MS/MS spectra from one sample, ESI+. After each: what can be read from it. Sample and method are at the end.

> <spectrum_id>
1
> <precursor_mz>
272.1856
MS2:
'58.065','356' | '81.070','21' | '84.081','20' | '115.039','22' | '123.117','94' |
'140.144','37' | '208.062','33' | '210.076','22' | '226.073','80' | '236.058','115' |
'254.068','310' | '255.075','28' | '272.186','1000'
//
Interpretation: Ion C14H26NO4+, likely [M+H]+ of C14H25NO4; structure open.

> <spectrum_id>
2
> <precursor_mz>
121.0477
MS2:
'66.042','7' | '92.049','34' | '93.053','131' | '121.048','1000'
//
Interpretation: Composition C7H6NO+; not identified further. What was isolated is the M+1 isotope of that ion.

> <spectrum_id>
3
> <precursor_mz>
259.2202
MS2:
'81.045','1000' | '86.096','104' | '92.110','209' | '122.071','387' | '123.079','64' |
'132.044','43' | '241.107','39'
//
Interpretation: By mass alone: 86.096 C5H12N+.

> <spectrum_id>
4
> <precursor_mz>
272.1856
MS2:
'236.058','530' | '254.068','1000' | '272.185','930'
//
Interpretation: Composition C14H26NO4+; not identified further. This scan alone may not settle the call.

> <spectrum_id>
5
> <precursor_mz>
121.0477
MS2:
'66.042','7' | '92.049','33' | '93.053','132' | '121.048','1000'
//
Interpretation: Composition C7H6NO+; not identified further. What was isolated is the M+1 isotope of that ion.

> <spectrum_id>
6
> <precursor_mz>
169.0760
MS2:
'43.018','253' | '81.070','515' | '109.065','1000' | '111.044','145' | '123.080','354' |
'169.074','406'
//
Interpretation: By mass alone: 81.070 C6H9+.

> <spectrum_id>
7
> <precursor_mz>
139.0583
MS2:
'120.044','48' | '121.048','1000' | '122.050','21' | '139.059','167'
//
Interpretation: Composition C7H8NO2+; not identified further. What was isolated is the M+1 isotope of that ion.

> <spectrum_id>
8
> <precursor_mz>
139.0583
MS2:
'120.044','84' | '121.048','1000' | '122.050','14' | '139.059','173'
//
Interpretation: Composition C7H8NO2+; not identified further. What was isolated is the M+1 isotope of that ion.

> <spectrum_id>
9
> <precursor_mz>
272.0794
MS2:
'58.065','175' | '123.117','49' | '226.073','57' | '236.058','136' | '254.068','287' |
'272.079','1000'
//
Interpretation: Precursor loses H2O to 254.068, 2 H2O to 236.058, CH2O2 to 226.073. By mass alone: 123.117 C9H15+, 58.065 C3H8N+. Formula candidates: C11H15ClN3O3+ (87% of fragment height); C10H15N3O4P+ (100% of fragment height).

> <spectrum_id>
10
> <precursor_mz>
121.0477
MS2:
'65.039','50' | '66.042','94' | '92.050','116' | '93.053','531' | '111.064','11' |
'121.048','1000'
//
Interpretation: Composition C7H6NO+; not identified further. What was isolated is the M+1 isotope of that ion.

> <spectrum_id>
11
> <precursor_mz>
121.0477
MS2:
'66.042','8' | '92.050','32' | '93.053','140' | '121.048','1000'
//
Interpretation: Composition C7H6NO+; not identified further. What was isolated is the M+1 isotope of that ion.

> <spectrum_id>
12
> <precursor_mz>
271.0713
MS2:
'181.076','196' [C12H9N2+] | '209.071','338' [C13H9N2O+] | '253.061','228' [C14H9N2O3+] | '271.072','1000' [C14H11N2O4+ precursor]
//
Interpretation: Ion C14H11N2O4+, likely [M+H]+ of C14H10N2O4; structure open.

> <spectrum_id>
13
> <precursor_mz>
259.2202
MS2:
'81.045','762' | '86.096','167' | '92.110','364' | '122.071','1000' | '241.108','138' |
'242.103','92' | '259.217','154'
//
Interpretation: By mass alone: 86.096 C5H12N+. Often a marker: 86.096 (leucine or isoleucine immonium); isomers are possible.

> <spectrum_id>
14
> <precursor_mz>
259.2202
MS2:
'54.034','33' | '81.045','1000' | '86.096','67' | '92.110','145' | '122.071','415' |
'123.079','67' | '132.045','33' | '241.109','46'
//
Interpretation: By mass alone: 86.096 C5H12N+.

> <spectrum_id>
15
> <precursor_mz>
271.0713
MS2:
'181.076','203' [C12H9N2+] | '209.071','321' [C13H9N2O+] | '253.061','227' [C14H9N2O3+] | '271.072','1000' [C14H11N2O4+ precursor]
//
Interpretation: Ion C14H11N2O4+, likely [M+H]+ of C14H10N2O4; structure open.
